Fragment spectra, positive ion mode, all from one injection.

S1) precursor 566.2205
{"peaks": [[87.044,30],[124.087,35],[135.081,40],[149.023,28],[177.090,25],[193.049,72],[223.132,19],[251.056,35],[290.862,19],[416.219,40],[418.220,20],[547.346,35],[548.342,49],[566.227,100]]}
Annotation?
Ion formula probably C27H36NO12+. This scan alone may not settle the call. It comes off at 731 s.

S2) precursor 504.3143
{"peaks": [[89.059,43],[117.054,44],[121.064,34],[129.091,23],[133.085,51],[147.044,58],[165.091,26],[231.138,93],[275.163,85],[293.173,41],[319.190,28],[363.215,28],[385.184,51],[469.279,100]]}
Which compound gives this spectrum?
Ion C25H46NO9+, likely [M+NH4]+ of C25H42O9; structure open. It comes off at 736 s.
Annotated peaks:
89.059: C4H9O2+
117.054: C5H9O3+
121.064: C8H9O+
129.091: C7H13O2+
133.085: C6H13O3+
147.044: C9H7O2+
165.091: C10H13O2+
231.138: C15H19O2+
275.163: C17H23O3+
469.279: C25H41O8+

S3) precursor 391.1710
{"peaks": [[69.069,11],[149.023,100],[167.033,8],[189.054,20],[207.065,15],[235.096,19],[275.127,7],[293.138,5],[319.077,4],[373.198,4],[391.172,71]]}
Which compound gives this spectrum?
Ion formula probably C19H28NaO7+. It comes off at 730 s.
Annotated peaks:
69.069: C5H9+
149.023: C8H5O3+
167.033: C8H7O4+
189.054: C11H9O3+
207.065: C11H11O4+
235.096: C13H15O4+
275.127: C16H19O4+
293.138: C16H21O5+
391.172: precursor

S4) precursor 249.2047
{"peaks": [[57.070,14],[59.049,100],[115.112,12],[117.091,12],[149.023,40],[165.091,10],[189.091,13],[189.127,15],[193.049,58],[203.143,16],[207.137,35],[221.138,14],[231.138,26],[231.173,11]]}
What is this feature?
Ion C13H29O4+, likely [M+H]+ of C13H28O4; structure open. It comes off at 732 s.

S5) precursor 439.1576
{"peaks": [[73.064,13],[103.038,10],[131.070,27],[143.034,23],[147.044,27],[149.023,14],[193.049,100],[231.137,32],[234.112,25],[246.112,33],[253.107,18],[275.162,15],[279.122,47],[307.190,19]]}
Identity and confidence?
Ion formula probably C21H27O10+. It comes off at 737 s.
Annotated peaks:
73.064: C4H9O+
103.038: C4H7O3+
131.070: C6H11O3+
143.034: C6H7O4+
147.044: C9H7O2+
149.023: C8H5O3+
193.049: C10H9O4+
231.137: C15H19O2+
253.107: C13H17O5+
275.162: C17H23O3+
279.122: C15H19O5+
307.190: C18H27O4+

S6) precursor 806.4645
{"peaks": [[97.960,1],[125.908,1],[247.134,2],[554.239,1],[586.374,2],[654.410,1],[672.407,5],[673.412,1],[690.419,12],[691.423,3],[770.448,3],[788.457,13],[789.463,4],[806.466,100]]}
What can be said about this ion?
Ion formula probably C43H68NO13+. It comes off at 720 s.
Annotated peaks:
247.134: C18H17N+•
672.407: C38H58NO9+
690.419: C38H60NO10+
770.448: C43H64NO11+
788.457: C43H66NO12+
806.466: precursor
Chance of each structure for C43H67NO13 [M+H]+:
10% COC1CC(C=C(C)C2OC(=O)C3CCCCN3C(=O)C(=O)C3(O)OC(C(OC)CC(C)CC(C)=CC(CC=O)C(=O)CC(O)C2C)C(OC)CC3C)CCC1O
7% COC1CC(C=C(C)C2OC(=O)C3CCCCN3C(=O)C(=O)C3(O)OC(C(OC)CC3C)C(OC)C(C)CC(C)=CC(CC(C)=O)C(=O)CC(O)C2C)CCC1O
7% CCC1C=C(C)C(=O)C(C)CC(OC)C2OC(O)(C(=O)C(=O)N3CCCCC3C(=O)OC(C(C)=CC3CCC(O)C(OC)C3)C(C)C(O)CC1=O)C(C)CC2OC
76% other

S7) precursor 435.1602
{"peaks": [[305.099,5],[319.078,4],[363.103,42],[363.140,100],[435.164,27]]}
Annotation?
Ion C20H28NaO9+, likely [M+Na]+ of C20H28O9; structure open. Class: Benzene and substituted derivatives. It comes off at 719 s.
Annotated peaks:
305.099: C14H18NaO6+
363.103: C16H20NaO8+
363.140: C17H24NaO7+
435.164: precursor

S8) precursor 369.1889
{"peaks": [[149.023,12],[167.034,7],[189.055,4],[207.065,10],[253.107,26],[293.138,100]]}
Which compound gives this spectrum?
Ion C19H29O7+, likely [M+H]+ of C19H28O7; structure open. It comes off at 726 s.
Annotated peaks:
149.023: C8H5O3+
167.034: C8H7O4+
207.065: C11H11O4+
253.107: C13H17O5+
293.138: C16H21O5+

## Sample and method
Source given for the study: environmental samples
Instrument: LTQ Orbitrap Elite
Material: bulk seawater dissolved organic matter
Extract: solid phase extraction, PPL 200 mg
Study: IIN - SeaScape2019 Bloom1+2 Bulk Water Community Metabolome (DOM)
